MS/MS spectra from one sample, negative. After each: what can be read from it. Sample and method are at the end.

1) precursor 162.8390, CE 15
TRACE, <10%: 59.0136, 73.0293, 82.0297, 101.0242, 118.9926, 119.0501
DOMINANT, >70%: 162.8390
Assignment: Not annotated.

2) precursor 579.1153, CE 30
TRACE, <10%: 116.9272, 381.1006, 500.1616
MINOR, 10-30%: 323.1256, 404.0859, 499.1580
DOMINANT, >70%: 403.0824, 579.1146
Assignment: Losses from the precursor: SO3 to 499.1580, C6H8O6 to 403.0824.

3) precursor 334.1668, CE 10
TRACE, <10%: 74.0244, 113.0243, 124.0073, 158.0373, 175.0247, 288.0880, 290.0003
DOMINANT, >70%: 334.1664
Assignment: Composition C18H24NO5-; not identified further. This scan alone may not settle the call.

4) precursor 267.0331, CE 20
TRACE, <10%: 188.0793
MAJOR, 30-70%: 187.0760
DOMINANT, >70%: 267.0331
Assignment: Likely formula C12H12O5S ([M-H]-, ion C12H11O5S-).
Assigned peaks: 187.0760 = C12H11O2- (SO3 lost); 267.0331 = C12H11O5S- (precursor)

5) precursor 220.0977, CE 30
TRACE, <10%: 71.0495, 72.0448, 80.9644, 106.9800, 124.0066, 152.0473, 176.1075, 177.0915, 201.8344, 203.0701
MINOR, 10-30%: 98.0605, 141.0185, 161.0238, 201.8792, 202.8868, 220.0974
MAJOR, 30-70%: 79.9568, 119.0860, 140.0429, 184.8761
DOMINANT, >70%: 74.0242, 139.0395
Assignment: Likely formula C12H15NO3 ([M-H]-, ion C12H14NO3-).
Assigned peaks: 71.0495 = C4H7O-; 72.0448 = C3H6NO-; 74.0242 = C2H4NO2-; 98.0605 = C5H8NO-; 119.0860 = C9H11-; 139.0395 = C7H7O3- (C5H7N lost); 161.0238 = C9H5O3- (C3H9N lost); 176.1075 = C11H14NO- (CO2 lost); 177.0915 = C11H13O2- (HNCO lost); 203.0701 = C12H11O3- (NH3 lost); 220.0974 = C12H14NO3- (precursor)

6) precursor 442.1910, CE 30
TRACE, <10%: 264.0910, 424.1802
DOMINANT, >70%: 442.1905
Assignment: Likely formula C21H33NO7S ([M-H]-, ion C21H32NO7S-). This scan alone may not settle the call.
Assigned peaks: 264.0910 = C10H18NO5S-; 424.1802 = C21H30NO6S- (H2O lost); 442.1905 = C21H32NO7S- (precursor)

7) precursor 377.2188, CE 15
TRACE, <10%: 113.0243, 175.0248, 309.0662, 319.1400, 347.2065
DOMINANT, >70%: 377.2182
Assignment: Best ion formula, uncertain: C18H33O8-.
Assigned peaks: 113.0243 = C5H5O3-; 175.0248 = C6H7O6-; 319.1400 = C14H23O8- (C4H10 lost); 347.2065 = C17H31O7- (CH2O lost); 377.2182 = C18H33O8- (precursor)

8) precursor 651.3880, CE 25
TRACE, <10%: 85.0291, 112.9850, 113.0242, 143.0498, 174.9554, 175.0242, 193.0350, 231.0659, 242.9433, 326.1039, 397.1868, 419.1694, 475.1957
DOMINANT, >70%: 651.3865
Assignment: Likely formula C34H56N2O10 ([M-H]-, ion C34H55N2O10-). Class: Steroids and steroid derivatives. This scan alone may not settle the call.
Assigned peaks: 85.0291 = C4H5O2-; 113.0242 = C5H5O3-; 143.0498 = C10H7O-; 175.0242 = C6H7O6-; 193.0350 = C6H9O7-; 231.0659 = C13H11O4-; 326.1039 = C18H16NO5-; 397.1868 = C20H29O8-; 651.3865 = C34H55N2O10- (precursor)
Possible structures for C34H56N2O10 [M-H]- (probability): 0.12 CC(=O)NC1C(OC2CC3CC(O)CCC3(C)C3CCC4(C)C(C(C)CCC(=O)NCC(=O)O)CCC4C23)OC(CO)C(O)C1O; 0.12 CC(=O)NC1C(OC2CCC3(C)C(C2)CC(O)C2C3CCC3(C)C(C(C)CCC(=O)NCC(=O)O)CCC23)OC(CO)C(O)C1O; 0.06 CC(=O)NC1C(OC2CCC3(C)C(CCC4C3CC(O)C3(C)C(C(C)CCC(=O)NCC(=O)O)CCC43)C2)OC(CO)C(O)C1O; 0.70 other

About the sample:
Study organism: Homo sapiens
Study: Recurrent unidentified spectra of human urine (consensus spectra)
